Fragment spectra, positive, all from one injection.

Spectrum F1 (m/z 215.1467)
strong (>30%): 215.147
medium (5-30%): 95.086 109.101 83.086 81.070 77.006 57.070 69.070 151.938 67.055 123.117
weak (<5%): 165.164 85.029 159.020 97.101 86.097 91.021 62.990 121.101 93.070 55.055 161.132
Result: By mass alone: 165.164 C12H21+, 123.117 C9H15+, 109.101 C8H13+, 97.101 C7H13+, 95.086 C7H11+, 86.097 C5H12N+, 83.086 C6H11+, 81.070 C6H9+, 69.070 C5H9+, 67.055 C5H7+, 57.070 C4H9+, 55.055 C4H7+. Elutes at 200 s.

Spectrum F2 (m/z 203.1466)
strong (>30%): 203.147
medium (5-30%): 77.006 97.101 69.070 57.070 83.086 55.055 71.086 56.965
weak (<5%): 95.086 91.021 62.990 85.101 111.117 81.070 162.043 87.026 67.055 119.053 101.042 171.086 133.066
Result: Likely formula C11H22OS ([M+H]+, ion C11H23OS+). (p = 0.75). Elutes at 201 s.
Fragment ions: m/z 55.055 C4H7+ | m/z 57.070 C4H9+ | m/z 62.990 CH3OS+ | m/z 67.055 C5H7+ | m/z 69.070 C5H9+ | m/z 71.086 C5H11+ | m/z 77.006 C2H5OS+ | m/z 81.070 C6H9+ | m/z 83.086 C6H11+ | m/z 85.101 C6H13+ | m/z 87.026 C4H7S+ | m/z 91.021 C3H7OS+ | m/z 95.086 C7H11+ | m/z 97.101 C7H13+ | m/z 101.042 C5H9S+ | m/z 111.117 C8H15+ (loss of C3H8OS) | m/z 119.053 C5H11OS+ (loss of C6H12) | m/z 203.147 C11H23OS+ (precursor)

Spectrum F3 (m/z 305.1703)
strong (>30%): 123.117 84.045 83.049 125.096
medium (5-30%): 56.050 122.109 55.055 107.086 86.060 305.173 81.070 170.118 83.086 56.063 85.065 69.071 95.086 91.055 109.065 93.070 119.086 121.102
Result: Formula candidates: C13H25N2O6+ 0.52. Top candidate: [M+H]+ of C13H24N2O6. Under C13H25N2O6+: assigned ions: 170.118 C9H16NO2+, 125.096 C8H13O+, 123.117 C9H15+, 121.102 C9H13+, 119.086 C9H11+, 109.065 C7H9O+, 107.086 C8H11+, 95.086 C7H11+, 93.070 C7H9+, 91.055 C7H7+, 86.060 C4H8NO+, 85.065 C5H9O+, 84.045 C4H6NO+, 83.086 C6H11+, 83.049 C5H7O+, 81.070 C6H9+, 69.071 C5H9+, 56.050 C3H6N+, 55.055 C4H7+. Elutes at 201 s.

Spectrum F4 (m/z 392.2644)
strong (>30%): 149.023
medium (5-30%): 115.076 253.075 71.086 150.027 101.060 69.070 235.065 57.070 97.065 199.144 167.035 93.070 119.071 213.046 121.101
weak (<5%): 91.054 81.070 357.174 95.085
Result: Best ion formula, uncertain: C19H38NO7+. (p = 0.51). Elutes at 201 s.
Fragment ions: m/z 57.070 C4H9+ | m/z 69.070 C5H9+ | m/z 71.086 C5H11+ | m/z 81.070 C6H9+ | m/z 91.054 C7H7+ | m/z 93.070 C7H9+ | m/z 95.085 C7H11+ | m/z 97.065 C6H9O+ | m/z 101.060 C5H9O2+ | m/z 115.076 C6H11O2+ | m/z 119.071 C5H11O3+ | m/z 121.101 C9H13+ | m/z 149.023 C8H5O3+ | m/z 167.035 C8H7O4+

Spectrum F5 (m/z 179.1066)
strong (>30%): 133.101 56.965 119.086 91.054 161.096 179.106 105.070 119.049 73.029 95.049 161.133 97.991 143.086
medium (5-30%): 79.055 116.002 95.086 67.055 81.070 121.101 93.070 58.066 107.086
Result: Likely formula C11H14O2 ([M+H]+, ion C11H15O2+). (p = 0.84). Elutes at 202 s.
Fragment ions: m/z 67.055 C5H7+ | m/z 73.029 C3H5O2+ | m/z 79.055 C6H7+ | m/z 81.070 C6H9+ (loss of C5H6O2) | m/z 91.054 C7H7+ (loss of C4H8O2) | m/z 93.070 C7H9+ (loss of C4H6O2) | m/z 95.049 C6H7O+ (loss of C5H8O) | m/z 95.086 C7H11+ (loss of C4H4O2) | m/z 105.070 C8H9+ (loss of C3H6O2) | m/z 107.086 C8H11+ (loss of C3H4O2) | m/z 119.049 C8H7O+ (loss of C3H8O) | m/z 119.086 C9H11+ (loss of C2H4O2) | m/z 121.101 C9H13+ (loss of C2H2O2) | m/z 133.101 C10H13+ (loss of CH2O2) | m/z 143.086 C11H11+ (loss of 2 H2O) | m/z 161.096 C11H13O+ (loss of H2O) | m/z 179.106 C11H15O2+ (precursor)

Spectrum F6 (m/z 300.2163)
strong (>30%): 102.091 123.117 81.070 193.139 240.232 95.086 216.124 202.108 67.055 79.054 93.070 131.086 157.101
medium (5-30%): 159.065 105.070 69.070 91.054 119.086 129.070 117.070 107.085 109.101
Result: The ion is C16H30NO4+. A better scan would help confirm this. (p = 0.97). Elutes at 202 s.
Fragment ions: m/z 67.055 C5H7+ | m/z 69.070 C5H9+ | m/z 79.054 C6H7+ | m/z 81.070 C6H9+ | m/z 91.054 C7H7+ | m/z 93.070 C7H9+ | m/z 95.086 C7H11+ | m/z 105.070 C8H9+ | m/z 107.085 C8H11+ | m/z 109.101 C8H13+ | m/z 117.070 C9H9+ | m/z 119.086 C9H11+ | m/z 123.117 C9H15+ | m/z 129.070 C10H9+ | m/z 131.086 C10H11+ | m/z 157.101 C12H13+ | m/z 159.065 C7H11O4+ | m/z 202.108 C9H16NO4+ (loss of C7H14) | m/z 216.124 C10H18NO4+ (loss of C6H12)

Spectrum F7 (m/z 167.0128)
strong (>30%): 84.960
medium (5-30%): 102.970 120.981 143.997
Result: Likely inorganic or metal-containing ion. (p = 0.80). Elutes at 202 s.

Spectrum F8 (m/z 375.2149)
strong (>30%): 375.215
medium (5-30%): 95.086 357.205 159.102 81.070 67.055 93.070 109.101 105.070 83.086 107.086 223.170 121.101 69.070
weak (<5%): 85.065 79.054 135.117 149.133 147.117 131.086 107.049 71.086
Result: Best ion formula, uncertain: C22H31O5+. (p = 0.86). Elutes at 205 s.
Fragment ions: m/z 67.055 C5H7+ | m/z 69.070 C5H9+ | m/z 71.086 C5H11+ | m/z 79.054 C6H7+ | m/z 81.070 C6H9+ | m/z 83.086 C6H11+ | m/z 85.065 C5H9O+ | m/z 93.070 C7H9+ | m/z 95.086 C7H11+ | m/z 105.070 C8H9+ | m/z 107.049 C7H7O+ | m/z 107.086 C8H11+ | m/z 109.101 C8H13+ | m/z 121.101 C9H13+ | m/z 131.086 C10H11+ | m/z 135.117 C10H15+ | m/z 147.117 C11H15+ | m/z 149.133 C11H17+ | m/z 159.102 C8H15O3+ | m/z 223.170 C14H23O2+ | m/z 357.205 C22H29O4+ (loss of H2O) | m/z 375.215 C22H31O5+ (precursor)

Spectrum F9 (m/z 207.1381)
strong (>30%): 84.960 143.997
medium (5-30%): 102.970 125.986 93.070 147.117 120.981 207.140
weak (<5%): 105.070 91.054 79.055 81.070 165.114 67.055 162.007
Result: Likely formula C13H18O2 ([M+H]+, ion C13H19O2+). Much of the strong signal is not assigned to this ion. Elutes at 206 s.

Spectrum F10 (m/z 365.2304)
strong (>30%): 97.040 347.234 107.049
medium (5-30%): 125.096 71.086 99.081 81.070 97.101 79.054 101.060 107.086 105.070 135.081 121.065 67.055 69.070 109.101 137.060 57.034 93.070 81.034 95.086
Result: Best ion formula, uncertain: C21H33O5+. A better scan would help confirm this. (p = 0.85). Elutes at 206 s.
Fragment ions: m/z 57.034 C3H5O+ | m/z 67.055 C5H7+ | m/z 69.070 C5H9+ | m/z 71.086 C5H11+ | m/z 79.054 C6H7+ | m/z 81.034 C5H5O+ | m/z 81.070 C6H9+ | m/z 93.070 C7H9+ | m/z 95.086 C7H11+ | m/z 97.101 C7H13+ | m/z 99.081 C6H11O+ | m/z 101.060 C5H9O2+ | m/z 105.070 C8H9+ | m/z 107.049 C7H7O+ | m/z 107.086 C8H11+ | m/z 109.101 C8H13+ | m/z 121.065 C8H9O+ | m/z 125.096 C8H13O+ | m/z 135.081 C9H11O+ | m/z 137.060 C8H9O2+

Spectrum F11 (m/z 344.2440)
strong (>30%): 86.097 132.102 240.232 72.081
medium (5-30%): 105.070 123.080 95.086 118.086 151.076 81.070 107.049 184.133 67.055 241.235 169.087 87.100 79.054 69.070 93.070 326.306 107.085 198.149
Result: Best ion formula, uncertain: C18H34NO5+. A better scan would help confirm this. (p = 0.75). Elutes at 206 s.
Fragment ions: m/z 67.055 C5H7+ | m/z 69.070 C5H9+ | m/z 79.054 C6H7+ | m/z 81.070 C6H9+ | m/z 93.070 C7H9+ | m/z 95.086 C7H11+ | m/z 105.070 C8H9+ | m/z 107.049 C7H7O+ | m/z 107.085 C8H11+ | m/z 123.080 C8H11O+ | m/z 151.076 C9H11O2+ | m/z 169.087 C9H13O3+ | m/z 184.133 C10H18NO2+ | m/z 198.149 C11H20NO2+ | m/z 240.232 C15H30NO+

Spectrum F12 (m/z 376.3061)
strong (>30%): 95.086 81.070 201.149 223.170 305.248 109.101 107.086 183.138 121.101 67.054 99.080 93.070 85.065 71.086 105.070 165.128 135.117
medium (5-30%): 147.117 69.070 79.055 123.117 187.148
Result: Likely formula C20H38O5 ([M+NH4]+, ion C20H42NO5+). (p = 0.78). Elutes at 206 s.
Fragment ions: m/z 67.054 C5H7+ | m/z 69.070 C5H9+ | m/z 71.086 C5H11+ | m/z 79.055 C6H7+ | m/z 81.070 C6H9+ | m/z 85.065 C5H9O+ | m/z 93.070 C7H9+ | m/z 95.086 C7H11+ | m/z 99.080 C6H11O+ | m/z 105.070 C8H9+ | m/z 107.086 C8H11+ | m/z 109.101 C8H13+ | m/z 121.101 C9H13+ | m/z 123.117 C9H15+ | m/z 135.117 C10H15+ | m/z 147.117 C11H15+ | m/z 165.128 C11H17O+ | m/z 183.138 C11H19O2+ | m/z 187.148 C14H19+ | m/z 201.149 C11H21O3+ | m/z 305.248 C20H33O2+ (loss of H9NO3)

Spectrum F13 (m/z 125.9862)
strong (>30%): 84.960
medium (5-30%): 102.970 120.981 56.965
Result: Probably not a sample metabolite as such: calcium adduct ion, CaC3H4NO2+. (p = 0.65). Elutes at 207 s.

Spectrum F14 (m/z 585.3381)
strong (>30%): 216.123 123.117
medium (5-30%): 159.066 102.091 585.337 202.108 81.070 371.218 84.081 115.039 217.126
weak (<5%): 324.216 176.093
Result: Best ion formula, uncertain: C29H49N2O10+. (p = 0.58). Elutes at 207 s.
Fragment ions: m/z 81.070 C6H9+ | m/z 84.081 C5H10N+ | m/z 102.091 C5H12NO+ | m/z 115.039 C5H7O3+ | m/z 123.117 C9H15+ | m/z 159.066 C7H11O4+ | m/z 176.093 C7H14NO4+ | m/z 202.108 C9H16NO4+ | m/z 216.123 C10H18NO4+ | m/z 324.216 C18H30NO4+ | m/z 371.218 C18H31N2O6+ | m/z 585.337 C29H49N2O10+ (precursor)

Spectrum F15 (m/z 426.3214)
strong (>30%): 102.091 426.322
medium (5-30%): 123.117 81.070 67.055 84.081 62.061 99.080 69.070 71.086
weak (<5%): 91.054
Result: Likely formula C24H43NO5 ([M+H]+, ion C24H44NO5+). (p = 0.73). Elutes at 207 s.
Fragment ions: m/z 62.061 C2H8NO+ | m/z 67.055 C5H7+ | m/z 69.070 C5H9+ | m/z 71.086 C5H11+ | m/z 81.070 C6H9+ | m/z 84.081 C5H10N+ | m/z 91.054 C7H7+ | m/z 99.080 C6H11O+ | m/z 102.091 C5H12NO+ | m/z 123.117 C9H15+ | m/z 426.322 C24H44NO5+ (precursor)

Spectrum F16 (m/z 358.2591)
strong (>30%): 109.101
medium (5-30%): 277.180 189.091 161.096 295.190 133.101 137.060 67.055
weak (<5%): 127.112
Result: Likely formula C19H32O5 ([M+NH4]+, ion C19H36NO5+). A better scan would help confirm this. (p = 0.89). Elutes at 209 s.
Fragment ions: m/z 67.055 C5H7+ | m/z 109.101 C8H13+ | m/z 127.112 C8H15O+ | m/z 133.101 C10H13+ | m/z 137.060 C8H9O2+ | m/z 161.096 C11H13O+ | m/z 189.091 C12H13O2+ | m/z 277.180 C17H25O3+ (loss of C2H11NO2) | m/z 295.190 C17H27O4+ (loss of C2H9NO)
Candidates for C19H32O5 [M+NH4]+, with the chance of each: COC(=O)CCCCCCCCCCC1(OC)OC(=O)C(C)=C1C: 31% | not listed: 69%

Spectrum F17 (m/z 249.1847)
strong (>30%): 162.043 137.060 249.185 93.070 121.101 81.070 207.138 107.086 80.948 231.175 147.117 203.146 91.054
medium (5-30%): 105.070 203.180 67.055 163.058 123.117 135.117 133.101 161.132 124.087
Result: The ion is C16H25O2+. (p = 1.00). Elutes at 210 s.
Fragment ions: m/z 67.055 C5H7+ | m/z 81.070 C6H9+ | m/z 91.054 C7H7+ | m/z 93.070 C7H9+ | m/z 105.070 C8H9+ | m/z 107.086 C8H11+ | m/z 121.101 C9H13+ | m/z 123.117 C9H15+ | m/z 133.101 C10H13+ | m/z 135.117 C10H15+ | m/z 137.060 C8H9O2+ | m/z 147.117 C11H15+ | m/z 161.132 C12H17+ (loss of C4H8O2) | m/z 203.180 C15H23+ (loss of CH2O2) | m/z 207.138 C13H19O2+ (loss of C3H6) | m/z 231.175 C16H23O+ (loss of H2O) | m/z 249.185 C16H25O2+ (precursor)

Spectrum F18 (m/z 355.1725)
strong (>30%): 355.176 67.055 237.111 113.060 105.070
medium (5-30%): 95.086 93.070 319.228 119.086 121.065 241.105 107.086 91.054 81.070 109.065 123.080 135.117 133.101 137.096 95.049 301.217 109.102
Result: Likely formula C16H28O7 ([M+Na]+, ion C16H28NaO7+). A better scan would help confirm this. (p = 0.91). Elutes at 211 s.
Fragment ions: m/z 67.055 C5H7+ | m/z 81.070 C6H9+ | m/z 91.054 C7H7+ | m/z 93.070 C7H9+ | m/z 95.049 C6H7O+ | m/z 95.086 C7H11+ | m/z 105.070 C8H9+ | m/z 107.086 C8H11+ | m/z 109.065 C7H9O+ | m/z 109.102 C8H13+ | m/z 113.060 C6H9O2+ | m/z 119.086 C9H11+ | m/z 121.065 C8H9O+ | m/z 123.080 C8H11O+ | m/z 133.101 C10H13+ | m/z 135.117 C10H15+ | m/z 137.096 C9H13O+ | m/z 237.111 C11H18NaO4+ | m/z 241.105 C10H18NaO5+ | m/z 355.176 C16H28NaO7+ (precursor)
Candidates for C16H28O7 [M+Na]+, with the chance of each: COC(=O)C(OC(=O)C(OC(=O)C(O)C(C)C)C(C)C)C(C)C: 8% | CCCCC(O)C(=O)OC(=O)C(CCC)OC(=O)C(O)C(C)C: 3% | not listed: 89%

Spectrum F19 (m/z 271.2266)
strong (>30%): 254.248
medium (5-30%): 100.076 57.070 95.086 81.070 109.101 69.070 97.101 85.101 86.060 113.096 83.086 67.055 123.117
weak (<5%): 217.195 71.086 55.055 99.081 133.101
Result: The ion is C16H31O3+. Much of the strong signal is not assigned to this ion. Elutes at 214 s.

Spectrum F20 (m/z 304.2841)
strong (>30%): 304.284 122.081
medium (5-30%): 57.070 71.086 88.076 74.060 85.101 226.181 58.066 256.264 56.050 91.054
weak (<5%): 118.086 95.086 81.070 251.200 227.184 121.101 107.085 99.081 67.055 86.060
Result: Likely formula C17H37NO3 ([M+H]+, ion C17H38NO3+). Likely class: Organonitrogen compounds. (p = 0.79). Elutes at 214 s.
Fragment ions: m/z 56.050 C3H6N+ | m/z 57.070 C4H9+ | m/z 58.066 C3H8N+ | m/z 67.055 C5H7+ | m/z 71.086 C5H11+ | m/z 74.060 C3H8NO+ | m/z 81.070 C6H9+ | m/z 85.101 C6H13+ | m/z 86.060 C4H8NO+ | m/z 88.076 C4H10NO+ | m/z 91.054 C7H7+ | m/z 95.086 C7H11+ | m/z 99.081 C6H11O+ | m/z 107.085 C8H11+ | m/z 118.086 C5H12NO2+ | m/z 121.101 C9H13+ | m/z 122.081 C4H12NO3+ | m/z 256.264 C16H34NO+ (loss of CH4O2) | m/z 304.284 C17H38NO3+ (precursor)
Candidates for C17H37NO3 [M+H]+, with the chance of each: N,N-bis(2-hydroxyethyl)tridecan-1-amine oxide, CCCCCCCCCCCCC[N+]([O-])(CCO)CCO: 49% | not listed: 51%

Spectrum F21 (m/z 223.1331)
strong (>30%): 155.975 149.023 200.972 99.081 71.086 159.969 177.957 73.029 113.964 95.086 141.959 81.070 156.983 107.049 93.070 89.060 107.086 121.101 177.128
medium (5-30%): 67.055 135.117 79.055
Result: Best ion formula, uncertain: C13H19O3+. (p = 0.88). Elutes at 215 s.
Fragment ions: m/z 67.055 C5H7+ | m/z 71.086 C5H11+ | m/z 73.029 C3H5O2+ | m/z 79.055 C6H7+ | m/z 81.070 C6H9+ | m/z 93.070 C7H9+ | m/z 95.086 C7H11+ | m/z 99.081 C6H11O+ | m/z 107.049 C7H7O+ | m/z 107.086 C8H11+ | m/z 121.101 C9H13+ | m/z 135.117 C10H15+ (loss of C3H4O3) | m/z 177.128 C12H17O+ (loss of CH2O2)

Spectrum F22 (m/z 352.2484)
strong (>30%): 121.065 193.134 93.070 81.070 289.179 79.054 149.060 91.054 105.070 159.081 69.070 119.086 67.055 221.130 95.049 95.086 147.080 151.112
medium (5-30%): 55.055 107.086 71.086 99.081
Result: Likely formula C20H30O4 ([M+NH4]+, ion C20H34NO4+). (p = 0.89). Elutes at 216 s.
Fragment ions: m/z 55.055 C4H7+ | m/z 67.055 C5H7+ | m/z 69.070 C5H9+ | m/z 71.086 C5H11+ | m/z 79.054 C6H7+ | m/z 81.070 C6H9+ | m/z 91.054 C7H7+ | m/z 93.070 C7H9+ | m/z 95.049 C6H7O+ | m/z 95.086 C7H11+ | m/z 99.081 C6H11O+ | m/z 105.070 C8H9+ | m/z 107.086 C8H11+ | m/z 119.086 C9H11+ | m/z 121.065 C8H9O+ | m/z 147.080 C10H11O+ | m/z 149.060 C9H9O2+ | m/z 151.112 C10H15O+ | m/z 159.081 C11H11O+ | m/z 289.179 C18H25O3+ (loss of C2H9NO)

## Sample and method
Source given for the study: environmental samples
Acquired on: Q Exactive
Preparation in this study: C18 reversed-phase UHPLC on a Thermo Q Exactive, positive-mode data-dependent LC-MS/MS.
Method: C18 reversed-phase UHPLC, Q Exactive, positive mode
Data set: EMP 500 Metabolomics
